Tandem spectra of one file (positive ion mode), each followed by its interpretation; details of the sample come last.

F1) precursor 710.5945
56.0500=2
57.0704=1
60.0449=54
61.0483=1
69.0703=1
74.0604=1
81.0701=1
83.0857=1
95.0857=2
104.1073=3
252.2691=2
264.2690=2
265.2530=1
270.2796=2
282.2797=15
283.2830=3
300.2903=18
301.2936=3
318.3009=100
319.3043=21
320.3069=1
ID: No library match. Ranked ion formulas (unconfirmed): C42H80NO7+, score 0.76. Top candidate: [M+H]+ of C42H79NO7. Assuming C42H80NO7+: assigned ions: 318.3009 C18H40NO3+, 300.2903 C18H38NO2+, 282.2797 C18H36NO+, 60.0449 C2H6NO+. Elutes at 295 s.

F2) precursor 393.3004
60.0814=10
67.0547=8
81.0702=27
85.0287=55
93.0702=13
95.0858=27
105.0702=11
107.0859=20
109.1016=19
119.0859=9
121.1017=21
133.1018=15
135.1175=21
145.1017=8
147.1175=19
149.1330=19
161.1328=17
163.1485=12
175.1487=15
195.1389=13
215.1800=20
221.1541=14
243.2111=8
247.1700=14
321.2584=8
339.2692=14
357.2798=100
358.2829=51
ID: Likely formula C24H40O4 ([M+H]+, ion C24H41O4+). Confidence 0.92. Elutes at 296 s.
Annotated peaks: 357.2798: C24H37O2+ | 339.2692: C24H35O+ | 321.2584: C24H33+ | 247.1700: C16H23O2+ | 243.2111: C18H27+ | 221.1541: C14H21O2+ | 215.1800: C16H23+ | 195.1389: C12H19O2+ | 175.1487: C13H19+ | 163.1485: C12H19+ | 161.1328: C12H17+ | 149.1330: C11H17+ | 147.1175: C11H15+ | 145.1017: C11H13+ | 135.1175: C10H15+ | 133.1018: C10H13+ | 121.1017: C9H13+ | 119.0859: C9H11+ | 109.1016: C8H13+ | 107.0859: C8H11+ | 105.0702: C8H9+ | 95.0858: C7H11+ | 93.0702: C7H9+ | 85.0287: C4H5O2+ | 81.0702: C6H9+ | 67.0547: C5H7+
Chance of each structure: Hyodeoxycholic acid, CC(CCC(=O)O)C1CCC2C3CC(O)C4CC(O)CCC4(C)C3CCC12C as [M+H]+ (7%) | 1beta,3alpha-Dihydroxy-5beta-cholan-24-oic Acid, CC(CCC(=O)O)C1CCC2C3CCC4CC(O)CC(O)C4(C)C3CCC12C as [M+H]+ (6%) | Deoxycholic acid, CC(CCC(=O)O)C1CCC2C3CCC4CC(O)CCC4(C)C3CC(O)C12C as [M+H]+ (6%) | CC(CCC(=O)O)C1CCC(C)C2C(O)CC3CC(O)CCC3(C)C2CC(O)C1 as [M+H-H2O]+ (6%) | CC(CCC(=O)O)C1CCC2C3CCC4CC(O)CCC4(C)C3C(O)CC12C as [M+H]+ (5%) | other (70%)

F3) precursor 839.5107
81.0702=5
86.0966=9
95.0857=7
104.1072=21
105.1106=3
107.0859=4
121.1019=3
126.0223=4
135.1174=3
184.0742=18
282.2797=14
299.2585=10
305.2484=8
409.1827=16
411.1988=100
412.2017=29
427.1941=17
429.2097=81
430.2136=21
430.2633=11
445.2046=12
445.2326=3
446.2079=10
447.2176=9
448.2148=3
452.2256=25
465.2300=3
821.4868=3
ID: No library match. No formula scored well. Low-mass fragments fit 104.1072 C5H14NO+, 95.0857 C7H11+, 86.0966 C5H12N+. Elutes at 298 s.

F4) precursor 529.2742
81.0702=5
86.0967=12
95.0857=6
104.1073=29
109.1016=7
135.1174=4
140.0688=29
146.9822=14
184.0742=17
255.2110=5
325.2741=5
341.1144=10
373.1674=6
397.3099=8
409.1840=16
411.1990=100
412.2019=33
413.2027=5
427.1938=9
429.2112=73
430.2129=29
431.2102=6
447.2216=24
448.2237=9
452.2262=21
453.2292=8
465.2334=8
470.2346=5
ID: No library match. No formula scored well. Low-mass fragments fit 109.1016 C8H13+, 104.1073 C5H14NO+, 95.0857 C7H11+, 86.0967 C5H12N+, 81.0702 C6H9+. Elutes at 299 s.

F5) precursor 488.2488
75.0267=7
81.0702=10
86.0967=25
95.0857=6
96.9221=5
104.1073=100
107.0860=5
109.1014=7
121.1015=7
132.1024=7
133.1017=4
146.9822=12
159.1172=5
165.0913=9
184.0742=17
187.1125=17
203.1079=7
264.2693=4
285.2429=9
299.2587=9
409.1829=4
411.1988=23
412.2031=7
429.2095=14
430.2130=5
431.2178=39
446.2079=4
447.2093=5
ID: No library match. No formula scored well. Low-mass fragments fit 132.1024 C6H14NO2+, 121.1015 C9H13+, 109.1014 C8H13+, 107.0860 C8H11+, 104.1073 C5H14NO+, 95.0857 C7H11+, 86.0967 C5H12N+, 81.0702 C6H9+. Elutes at 298 s.

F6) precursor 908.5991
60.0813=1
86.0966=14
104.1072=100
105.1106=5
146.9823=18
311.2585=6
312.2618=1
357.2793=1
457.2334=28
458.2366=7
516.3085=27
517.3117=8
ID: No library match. No formula scored well. Low-mass fragments fit 104.1072 C5H14NO+, 86.0966 C5H12N+. Elutes at 296 s.

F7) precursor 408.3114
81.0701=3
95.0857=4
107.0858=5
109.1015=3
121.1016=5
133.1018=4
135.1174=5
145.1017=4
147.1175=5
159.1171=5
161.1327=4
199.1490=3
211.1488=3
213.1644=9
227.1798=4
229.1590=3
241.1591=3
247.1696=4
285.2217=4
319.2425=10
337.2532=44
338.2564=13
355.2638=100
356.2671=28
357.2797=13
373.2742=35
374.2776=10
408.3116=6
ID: [M+NH4]+ of C24H38O4; a weak lead is 7alpha-hydroxy-3-oxo-5beta-cholan-24-oate, CC(CCC(=O)O)C1CCC2C3C(O)CC4CC(=O)CCC4(C)C3CCC12C or something close to it. Confidence 0.69. Elutes at 297 s.
Annotated peaks: 408.3116: precursor | 373.2742: C24H37O3+ | 355.2638: C24H35O2+ | 337.2532: C24H33O+ | 319.2425: C24H31+ | 213.1644: C16H21+ | 159.1171: C12H15+ | 147.1175: C11H15+ | 145.1017: C11H13+ | 135.1174: C10H15+ | 133.1018: C10H13+ | 121.1016: C9H13+ | 107.0858: C8H11+ | 95.0857: C7H11+
Chance of each structure for C24H38O4 [M+NH4]+: 7alpha-hydroxy-3-oxo-5beta-cholan-24-oate, CC(CCC(=O)O)C1CCC2C3C(O)CC4CC(=O)CCC4(C)C3CCC12C (36%) | 12alpha-hydroxy-3-oxo-5beta-cholan-24-oate, CC(CCC(=O)O)C1CCC2C3CCC4CC(=O)CCC4(C)C3CC(O)C12C (24%) | 3beta-Hydroxy-11-oxo-5beta-cholan-24-oic Acid, CC(CCC(=O)O)C1CCC2C3CCC4CC(O)CCC4(C)C3C(=O)CC12C (6%) | CC(CCC(=O)O)C1CCC2C3CC(=O)C4CC(O)CCC4(C)C3CCC12C (5%) | other (29%)

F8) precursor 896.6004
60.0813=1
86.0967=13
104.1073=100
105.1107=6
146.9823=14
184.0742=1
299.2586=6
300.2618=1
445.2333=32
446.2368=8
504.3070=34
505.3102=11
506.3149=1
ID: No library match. No formula scored well. Low-mass fragments fit 104.1073 C5H14NO+, 86.0967 C5H12N+. Elutes at 299 s.

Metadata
Source: Mus musculus
MS platform: Q-Exactive
Sample metadata: material: feces
Data set: assorted dataset
Tags: hypoxia atherosclerosis sleep apnea
MassIVE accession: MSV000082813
